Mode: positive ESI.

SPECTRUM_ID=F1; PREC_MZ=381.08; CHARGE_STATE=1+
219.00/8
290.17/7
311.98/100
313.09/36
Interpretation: Likely inorganic or metal-containing ion. A better scan would help confirm this. Observed at 6.3 min. Energy setting: 35.

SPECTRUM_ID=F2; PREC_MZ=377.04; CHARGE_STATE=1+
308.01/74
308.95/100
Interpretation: Likely inorganic or metal-containing ion. A better scan would help confirm this. Observed at 12.1 min. Energy setting: 35.

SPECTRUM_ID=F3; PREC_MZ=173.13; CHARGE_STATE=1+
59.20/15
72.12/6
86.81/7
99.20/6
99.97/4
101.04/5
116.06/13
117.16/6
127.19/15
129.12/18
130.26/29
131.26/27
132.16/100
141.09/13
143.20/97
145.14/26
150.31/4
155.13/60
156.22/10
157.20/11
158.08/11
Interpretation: Best ion formula, uncertain: C8H17N2O2+. The call may need more than this one scan. The spectrum may be mixed. Observed at 12.6 min. Energy setting: 35.

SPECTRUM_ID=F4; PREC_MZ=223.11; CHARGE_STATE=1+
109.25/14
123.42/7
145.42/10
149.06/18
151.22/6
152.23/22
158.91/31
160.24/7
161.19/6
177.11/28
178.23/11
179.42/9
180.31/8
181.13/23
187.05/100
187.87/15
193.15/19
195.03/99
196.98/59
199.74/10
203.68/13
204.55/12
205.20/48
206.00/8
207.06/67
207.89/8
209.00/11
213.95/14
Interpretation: Best ion formula, uncertain: C11H15N2O3+. This ion alone may not settle the call. Observed at 12.8 min. Energy setting: 35.

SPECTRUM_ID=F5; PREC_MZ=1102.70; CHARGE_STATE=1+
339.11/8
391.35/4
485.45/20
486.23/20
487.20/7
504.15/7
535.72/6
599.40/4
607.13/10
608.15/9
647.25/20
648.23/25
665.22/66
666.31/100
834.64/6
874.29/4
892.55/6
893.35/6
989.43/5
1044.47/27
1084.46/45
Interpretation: Tentatively Aureobasidin A, CCC(C)C1NC(=O)C2CCCN2C(=O)C(Cc2ccccc2)N(C)C(=O)C(Cc2ccccc2)NC(=O)C(C(C)C)N(C)C(=O)C(C(C)CC)OC(=O)C(C(C)(C)O)N(C)C(=O)C(CC(C)C)NC(=O)C(C(C)C)N(C)C1=O or a related isomer (C60H92N8O11, [M+H]+). What was isolated is the M+1 isotope of that ion. Observed at 13.4 min. Energy setting: 35.

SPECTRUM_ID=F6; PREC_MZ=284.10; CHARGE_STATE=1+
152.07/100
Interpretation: Best ion formula, uncertain: C10H14N5O5+. The call may need more than this one scan. Observed at 13.5 min. Energy setting: 35.

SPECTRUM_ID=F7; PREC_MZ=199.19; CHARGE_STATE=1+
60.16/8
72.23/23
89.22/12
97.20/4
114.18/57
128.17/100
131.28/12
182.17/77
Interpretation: Best ion formula, uncertain: C10H23N4+. The call may need more than this one scan. Observed at 13.7 min. Energy setting: 35.

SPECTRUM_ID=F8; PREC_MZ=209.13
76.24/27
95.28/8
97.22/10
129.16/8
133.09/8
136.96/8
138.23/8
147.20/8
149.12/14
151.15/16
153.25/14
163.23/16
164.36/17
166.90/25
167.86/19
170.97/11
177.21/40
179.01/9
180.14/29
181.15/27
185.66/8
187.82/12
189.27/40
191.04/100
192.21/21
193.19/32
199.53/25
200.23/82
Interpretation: Best ion formula, uncertain: C11H17N2O2+. The call may need more than this one scan. Observed at 14.2 min. Energy setting: 35.

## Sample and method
Source given for the study: Spinacia oleracea
Mass spectrometer: LTQ-FT (Thermo Fisher Scientific)
This injection: organism: Spinacia oleracea; cultivar: Nihon; treatment: no film; tissue: leaf
Repository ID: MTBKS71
